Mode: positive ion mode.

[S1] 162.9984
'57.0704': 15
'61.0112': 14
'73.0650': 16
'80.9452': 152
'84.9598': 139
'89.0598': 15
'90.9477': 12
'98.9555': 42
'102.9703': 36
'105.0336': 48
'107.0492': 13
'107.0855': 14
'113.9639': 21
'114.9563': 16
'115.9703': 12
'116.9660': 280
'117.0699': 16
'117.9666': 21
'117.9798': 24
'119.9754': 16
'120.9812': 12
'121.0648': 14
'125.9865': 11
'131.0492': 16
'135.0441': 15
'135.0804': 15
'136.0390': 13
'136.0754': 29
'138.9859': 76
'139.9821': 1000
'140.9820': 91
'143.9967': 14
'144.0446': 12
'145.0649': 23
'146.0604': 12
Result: Reads as inorganic or metal-containing ion. RT 1.3 min.

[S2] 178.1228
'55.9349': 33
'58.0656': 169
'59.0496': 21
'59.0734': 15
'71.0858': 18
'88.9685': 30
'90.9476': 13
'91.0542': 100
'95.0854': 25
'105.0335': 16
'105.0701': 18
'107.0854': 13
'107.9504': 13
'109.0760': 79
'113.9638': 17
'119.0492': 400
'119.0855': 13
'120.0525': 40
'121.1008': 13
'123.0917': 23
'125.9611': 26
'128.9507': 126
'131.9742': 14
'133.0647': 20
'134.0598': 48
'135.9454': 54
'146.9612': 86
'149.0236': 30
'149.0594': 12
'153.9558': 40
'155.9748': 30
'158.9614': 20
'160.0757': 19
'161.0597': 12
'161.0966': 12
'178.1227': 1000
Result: [M]+ of C11H16NO; best candidate, uncertain: trimethyl(phenacyl)azanium, C[N+](C)(C)CC(=O)c1ccccc1. RT 1.4 min.
Fragment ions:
  58.0656 C3H8N+
  59.0496 C3H7O+
  71.0858 C5H11+
  91.0542 C7H7+ (C4H9NO lost)
  95.0854 C7H11+ (C4H5NO lost)
  105.0701 C8H9+ (C3H7NO lost)
  119.0492 C8H7O+ (C3H9N lost)
  133.0647 C9H9O+ (C2H7N lost)
  134.0598 C8H8NO+ (C3H8 lost)
  178.1227 precursor
Candidates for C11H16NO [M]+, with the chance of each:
  trimethyl(phenacyl)azanium, C[N+](C)(C)CC(=O)c1ccccc1: 0.60
  not listed: 0.40

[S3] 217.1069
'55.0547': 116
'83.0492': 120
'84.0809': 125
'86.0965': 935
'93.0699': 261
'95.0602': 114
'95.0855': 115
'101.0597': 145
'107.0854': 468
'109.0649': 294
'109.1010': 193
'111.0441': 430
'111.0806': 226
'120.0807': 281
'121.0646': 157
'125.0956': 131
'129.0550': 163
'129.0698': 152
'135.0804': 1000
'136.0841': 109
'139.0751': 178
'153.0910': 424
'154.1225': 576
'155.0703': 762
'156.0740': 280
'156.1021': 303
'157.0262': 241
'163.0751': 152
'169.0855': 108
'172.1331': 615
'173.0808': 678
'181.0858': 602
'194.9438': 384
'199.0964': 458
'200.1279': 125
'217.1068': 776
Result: Neutral losses: H2O to 199.0964, 2 H2O to 181.0858, 3 H2O to 163.0751, CH2O2 + H2O to 153.0910. Small ions: 129.0550 C6H9O3+, 120.0807 C8H10N+, 109.1010 C8H13+, 107.0854 C8H11+, 95.0855 C7H11+, 95.0602 C5H7N2+, 93.0699 C7H9+, 86.0965 C5H12N+, 84.0809 C5H10N+, 55.0547 C4H7+. RT 1.4 min.

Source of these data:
Organism or sample type: Rattus norvegicus
Mass spectrometer: Q Exactive
Preparation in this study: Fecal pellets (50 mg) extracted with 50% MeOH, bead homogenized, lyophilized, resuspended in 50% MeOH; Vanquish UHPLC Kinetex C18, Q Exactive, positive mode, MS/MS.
Material: feces
Study: ONR RatStudy
Keywords: Sleep Deprivation
